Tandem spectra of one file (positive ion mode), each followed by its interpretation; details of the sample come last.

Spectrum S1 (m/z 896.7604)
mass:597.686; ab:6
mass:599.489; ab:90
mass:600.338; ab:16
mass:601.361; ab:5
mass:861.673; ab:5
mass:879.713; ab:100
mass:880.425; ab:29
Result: Tentative composition C57H102NO6+. Some main peaks are unassigned, so the spectrum may be mixed. RT 26.6 min.

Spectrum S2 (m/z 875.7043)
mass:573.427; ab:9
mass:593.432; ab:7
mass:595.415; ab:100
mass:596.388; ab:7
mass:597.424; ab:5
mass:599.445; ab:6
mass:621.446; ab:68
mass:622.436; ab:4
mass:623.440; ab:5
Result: Ion formula C55H96NaO6+; adduct and structure open. A better scan would help confirm this. RT 26.6 min.

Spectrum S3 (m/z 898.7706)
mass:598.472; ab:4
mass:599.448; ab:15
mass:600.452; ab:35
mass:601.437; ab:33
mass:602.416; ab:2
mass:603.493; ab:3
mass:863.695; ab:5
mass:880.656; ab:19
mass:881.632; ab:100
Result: Tentative composition C57H102NO6+. What was isolated is the M+2 isotope of that ion. RT 26.6 min.

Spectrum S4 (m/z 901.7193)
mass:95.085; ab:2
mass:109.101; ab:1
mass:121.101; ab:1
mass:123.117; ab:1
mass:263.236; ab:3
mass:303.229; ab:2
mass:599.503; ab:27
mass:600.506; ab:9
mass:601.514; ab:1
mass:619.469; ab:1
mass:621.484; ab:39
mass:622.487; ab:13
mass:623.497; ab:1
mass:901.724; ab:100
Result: Tentative composition C57H98NaO6+. RT 26.6 min.
Assigned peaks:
- m/z 95.085 C7H11+
- m/z 263.236 C18H31O+
- m/z 303.229 C18H32NaO2+
- m/z 599.503 C39H67O4+
- m/z 901.724 precursor

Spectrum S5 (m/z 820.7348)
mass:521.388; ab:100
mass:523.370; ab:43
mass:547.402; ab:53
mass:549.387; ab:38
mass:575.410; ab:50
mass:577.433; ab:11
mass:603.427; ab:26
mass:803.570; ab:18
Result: Ion formula C51H98NO6+; adduct and structure open. A better scan would help confirm this. Some main peaks are unassigned, so the spectrum may be mixed. RT 27.0 min.

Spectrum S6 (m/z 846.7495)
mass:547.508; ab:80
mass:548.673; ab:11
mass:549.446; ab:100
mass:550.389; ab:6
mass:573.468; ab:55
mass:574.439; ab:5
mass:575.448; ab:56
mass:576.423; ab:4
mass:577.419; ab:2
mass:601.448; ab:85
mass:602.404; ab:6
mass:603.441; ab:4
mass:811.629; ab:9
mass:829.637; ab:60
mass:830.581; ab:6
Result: Tentative composition C53H100NO6+. A better scan would help confirm this. Some main peaks are unassigned, so the spectrum may be mixed. RT 27.0 min.

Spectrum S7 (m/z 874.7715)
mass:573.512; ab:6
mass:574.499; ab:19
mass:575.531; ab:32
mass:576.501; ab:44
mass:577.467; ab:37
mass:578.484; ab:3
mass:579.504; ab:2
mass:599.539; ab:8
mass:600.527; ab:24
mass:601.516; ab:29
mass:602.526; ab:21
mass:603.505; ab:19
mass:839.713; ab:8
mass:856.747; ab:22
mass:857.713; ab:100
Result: Ion formula C55H102NO6+; adduct and structure open. What was isolated is the M+2 isotope of that ion. RT 27.0 min.

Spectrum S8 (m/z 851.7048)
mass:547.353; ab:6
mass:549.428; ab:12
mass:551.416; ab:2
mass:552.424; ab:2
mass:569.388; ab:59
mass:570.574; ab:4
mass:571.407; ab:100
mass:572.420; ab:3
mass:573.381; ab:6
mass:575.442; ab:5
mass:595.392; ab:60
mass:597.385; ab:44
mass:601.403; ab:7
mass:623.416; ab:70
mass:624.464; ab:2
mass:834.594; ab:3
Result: Ion formula C53H96NaO6+; adduct and structure open. A better scan would help confirm this. RT 27.0 min.

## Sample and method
Organism or sample type: Homo sapiens
MS platform: LTQ Velos ETD
Sample metadata: material: blood plasma; method: LC-MS/MS lipidomics positive mode; clinical group: undiagnosed disease network participant (proband or relative)
Study: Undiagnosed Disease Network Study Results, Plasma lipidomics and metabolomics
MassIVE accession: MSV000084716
